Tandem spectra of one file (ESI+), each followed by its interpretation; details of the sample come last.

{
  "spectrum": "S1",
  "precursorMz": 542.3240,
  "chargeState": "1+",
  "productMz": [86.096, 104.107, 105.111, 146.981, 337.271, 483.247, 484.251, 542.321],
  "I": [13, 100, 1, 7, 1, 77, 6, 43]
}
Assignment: C26H50NNaO7P+; most likely C26H50NO7P as [M+Na]+. No structure assigned.
Annotated peaks: 86.096 C5H12N+; 104.107 C5H14NO+; 146.981 C2H5NaO4P+; 483.247 C23H41NaO7P+ (C3H9N lost); 542.321 precursor

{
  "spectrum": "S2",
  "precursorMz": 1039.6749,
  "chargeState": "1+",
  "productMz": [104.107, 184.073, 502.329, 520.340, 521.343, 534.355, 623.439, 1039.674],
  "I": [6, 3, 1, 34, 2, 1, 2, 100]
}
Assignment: Best ion formula, uncertain: C52H101N2O14P2+.

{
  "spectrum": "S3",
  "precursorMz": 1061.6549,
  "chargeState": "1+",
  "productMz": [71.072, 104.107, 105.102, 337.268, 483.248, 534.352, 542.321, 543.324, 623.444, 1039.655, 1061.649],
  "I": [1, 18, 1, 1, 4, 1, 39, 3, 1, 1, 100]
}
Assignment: Best ion formula, uncertain: C52H100N2NaO14P2+.

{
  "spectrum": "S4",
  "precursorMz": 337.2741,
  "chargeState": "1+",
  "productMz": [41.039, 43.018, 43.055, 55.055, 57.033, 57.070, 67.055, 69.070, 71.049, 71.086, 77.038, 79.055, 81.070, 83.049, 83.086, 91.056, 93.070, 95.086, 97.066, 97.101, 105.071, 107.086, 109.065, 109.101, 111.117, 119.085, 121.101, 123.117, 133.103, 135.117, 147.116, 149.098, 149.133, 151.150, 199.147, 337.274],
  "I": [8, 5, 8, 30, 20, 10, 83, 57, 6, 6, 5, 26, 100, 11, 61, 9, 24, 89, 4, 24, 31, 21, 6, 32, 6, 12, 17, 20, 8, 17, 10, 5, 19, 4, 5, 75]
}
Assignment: A weak lead: MG 18:2, C21H38O4, [M+H-H2O]+.
Annotated peaks: 41.039 C3H5+; 43.018 C2H3O+; 43.055 C3H7+; 55.055 C4H7+; 57.033 C3H5O+; 57.070 C4H9+; 67.055 C5H7+; 69.070 C5H9+; 71.049 C4H7O+; 71.086 C5H11+; 77.038 C6H5+; 79.055 C6H7+; 81.070 C6H9+; 83.049 C5H7O+; 83.086 C6H11+; 93.070 C7H9+; 95.086 C7H11+; 97.101 C7H13+; 105.071 C8H9+; 109.065 C7H9O+; 109.101 C8H13+; 111.117 C8H15+; 119.085 C9H11+; 121.101 C9H13+; 123.117 C9H15+; 135.117 C10H15+; 147.116 C11H15+ (C10H22O3 lost); 149.133 C11H17+ (C10H20O3 lost); 337.274 precursor

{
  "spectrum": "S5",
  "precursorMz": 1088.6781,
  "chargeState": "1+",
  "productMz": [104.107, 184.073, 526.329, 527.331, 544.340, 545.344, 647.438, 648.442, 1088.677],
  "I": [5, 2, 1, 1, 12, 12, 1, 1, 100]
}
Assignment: Ion formula C56H101N2O14P2+; adduct and structure open. The selected precursor is its M+1 isotope peak.

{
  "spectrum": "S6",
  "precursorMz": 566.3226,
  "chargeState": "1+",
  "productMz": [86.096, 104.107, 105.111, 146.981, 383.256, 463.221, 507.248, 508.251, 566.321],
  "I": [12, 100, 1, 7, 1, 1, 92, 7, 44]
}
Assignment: Likely the lipid LPC 20:4 (C28H50NO7P, [M+Na]+).
Annotated peaks: 86.096 C5H12N+; 104.107 C5H14NO+; 146.981 C2H5NaO4P+; 507.248 C25H41NaO7P+ (C3H9N lost); 566.321 precursor

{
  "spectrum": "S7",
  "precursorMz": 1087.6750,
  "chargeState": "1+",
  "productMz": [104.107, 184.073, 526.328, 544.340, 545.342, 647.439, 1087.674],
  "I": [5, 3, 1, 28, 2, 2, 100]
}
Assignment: Ion formula C56H101N2O14P2+; adduct and structure open.

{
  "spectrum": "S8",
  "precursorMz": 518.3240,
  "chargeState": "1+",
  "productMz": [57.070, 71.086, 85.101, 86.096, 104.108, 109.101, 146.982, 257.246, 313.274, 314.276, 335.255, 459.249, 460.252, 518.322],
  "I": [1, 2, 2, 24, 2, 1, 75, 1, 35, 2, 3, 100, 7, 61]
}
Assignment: Likely the lipid LPC 16:0 (C24H50NO7P, [M+Na]+).
Annotated peaks: 86.096 C5H12N+; 146.982 C2H5NaO4P+; 313.274 C19H37O3+; 459.249 C21H41NaO7P+ (C3H9N lost); 518.322 precursor

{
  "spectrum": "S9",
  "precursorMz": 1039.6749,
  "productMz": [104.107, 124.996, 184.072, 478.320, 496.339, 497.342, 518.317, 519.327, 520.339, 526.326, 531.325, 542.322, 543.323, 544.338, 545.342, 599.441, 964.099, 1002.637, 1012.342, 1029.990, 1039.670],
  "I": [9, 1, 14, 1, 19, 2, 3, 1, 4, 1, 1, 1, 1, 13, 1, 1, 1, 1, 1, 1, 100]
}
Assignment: Likely the lipid LPC 18:2 (C26H50NO7P, [2M+H]+). This ion alone may not settle the call.
Annotated peaks: 104.107 C5H14NO+; 184.072 C5H15NO4P+; 478.320 C24H50NO4P2+; 496.339 C24H51NO7P+; 1039.670 precursor

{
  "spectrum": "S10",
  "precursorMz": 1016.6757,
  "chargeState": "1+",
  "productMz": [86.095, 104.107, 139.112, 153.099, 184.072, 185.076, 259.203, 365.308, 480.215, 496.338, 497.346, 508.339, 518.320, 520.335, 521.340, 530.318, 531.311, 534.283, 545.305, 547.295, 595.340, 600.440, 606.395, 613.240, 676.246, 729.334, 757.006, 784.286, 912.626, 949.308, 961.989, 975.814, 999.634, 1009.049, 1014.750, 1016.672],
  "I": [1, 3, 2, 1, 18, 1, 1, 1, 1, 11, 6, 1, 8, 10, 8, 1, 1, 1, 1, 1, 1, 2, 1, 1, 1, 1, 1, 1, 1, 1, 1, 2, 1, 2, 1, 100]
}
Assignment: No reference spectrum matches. Formula: undetermined. Low-mass fragments fit 139.112 C9H15O+, 104.107 C5H14NO+.

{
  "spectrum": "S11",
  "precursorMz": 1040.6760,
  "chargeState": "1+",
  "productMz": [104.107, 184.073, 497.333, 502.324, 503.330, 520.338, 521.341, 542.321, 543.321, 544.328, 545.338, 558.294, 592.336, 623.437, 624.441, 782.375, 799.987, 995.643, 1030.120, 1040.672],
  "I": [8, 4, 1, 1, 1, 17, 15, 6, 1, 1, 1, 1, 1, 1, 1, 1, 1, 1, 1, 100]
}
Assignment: Best ion formula, uncertain: C52H101N2O14P2+. The selected precursor is its M+1 isotope peak.

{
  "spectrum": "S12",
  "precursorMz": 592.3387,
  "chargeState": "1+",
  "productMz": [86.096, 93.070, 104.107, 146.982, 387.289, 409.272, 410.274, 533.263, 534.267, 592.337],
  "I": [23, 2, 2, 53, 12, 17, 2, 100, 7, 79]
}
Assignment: Likely the lipid LPC 22:5 (C30H52NO7P, [M+Na]+).
Annotated peaks: 86.096 C5H12N+; 146.982 C2H5NaO4P+; 387.289 C25H39O3+; 533.263 C27H43NaO7P+ (C3H9N lost); 592.337 precursor

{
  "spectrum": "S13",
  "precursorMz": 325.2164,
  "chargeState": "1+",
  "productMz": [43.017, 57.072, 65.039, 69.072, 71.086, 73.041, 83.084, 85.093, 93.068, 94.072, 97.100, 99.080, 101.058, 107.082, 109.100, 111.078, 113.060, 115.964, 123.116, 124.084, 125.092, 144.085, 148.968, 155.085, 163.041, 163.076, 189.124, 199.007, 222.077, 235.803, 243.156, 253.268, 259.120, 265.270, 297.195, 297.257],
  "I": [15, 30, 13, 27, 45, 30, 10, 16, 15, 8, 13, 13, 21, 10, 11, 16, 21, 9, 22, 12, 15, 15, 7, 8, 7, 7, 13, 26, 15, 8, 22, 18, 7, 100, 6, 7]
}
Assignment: Best ion formula, uncertain: C22H29O2+. A better scan would help confirm this. Some main peaks are unassigned, so the spectrum may be mixed.

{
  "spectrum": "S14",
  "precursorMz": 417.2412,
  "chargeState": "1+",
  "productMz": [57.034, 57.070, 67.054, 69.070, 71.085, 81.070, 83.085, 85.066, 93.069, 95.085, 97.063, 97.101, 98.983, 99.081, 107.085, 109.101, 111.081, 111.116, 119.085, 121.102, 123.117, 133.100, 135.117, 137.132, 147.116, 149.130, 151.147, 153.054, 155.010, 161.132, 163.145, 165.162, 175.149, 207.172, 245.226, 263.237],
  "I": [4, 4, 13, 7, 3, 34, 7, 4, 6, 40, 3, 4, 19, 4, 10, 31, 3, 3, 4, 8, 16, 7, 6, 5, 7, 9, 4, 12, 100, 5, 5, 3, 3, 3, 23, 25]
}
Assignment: Best ion formula, uncertain: C21H38O6P+.
Possible structures for C21H37O6P [M+H]+ (probability): CPA(18:2(9Z,12Z)/0:0), CCCCCC=CCC=CCCCCCCCC(=O)OCC1COP(=O)(O)O1 (0.43); something else (0.57)
Annotated peaks: 67.054 C5H7+; 69.070 C5H9+; 81.070 C6H9+; 83.085 C6H11+; 85.066 C5H9O+; 93.069 C7H9+; 95.085 C7H11+; 97.101 C7H13+; 98.983 H4O4P+; 99.081 C6H11O+; 107.085 C8H11+; 109.101 C8H13+; 121.102 C9H13+; 123.117 C9H15+; 135.117 C10H15+; 137.132 C10H17+; 147.116 C11H15+; 153.054 C8H9O3+; 155.010 C3H8O5P+; 161.132 C12H17+; 245.226 C18H29+ (C3H9O6P lost); 263.237 C18H31O+ (C3H7O5P lost)

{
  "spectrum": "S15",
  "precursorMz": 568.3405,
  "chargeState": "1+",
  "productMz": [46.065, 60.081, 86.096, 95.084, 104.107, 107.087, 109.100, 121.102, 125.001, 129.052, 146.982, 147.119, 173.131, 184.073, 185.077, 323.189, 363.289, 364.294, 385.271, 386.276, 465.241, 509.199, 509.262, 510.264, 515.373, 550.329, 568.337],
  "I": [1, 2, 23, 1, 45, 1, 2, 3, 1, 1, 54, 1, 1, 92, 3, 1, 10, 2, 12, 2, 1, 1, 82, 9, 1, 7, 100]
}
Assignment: Best ion formula, uncertain: C28H52NNaO7P+. Class: Glycerophospholipids.
Annotated peaks: 86.096 C5H12N+; 104.107 C5H14NO+; 146.982 C2H5NaO4P+; 363.289 C23H39O3+; 509.262 C25H43NaO7P+ (C3H9N lost); 568.337 precursor

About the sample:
Organism: Homo sapiens
Instrument: 6545 Q-TOF LC/MS
Run details: dose: 50 uL injection
Dataset: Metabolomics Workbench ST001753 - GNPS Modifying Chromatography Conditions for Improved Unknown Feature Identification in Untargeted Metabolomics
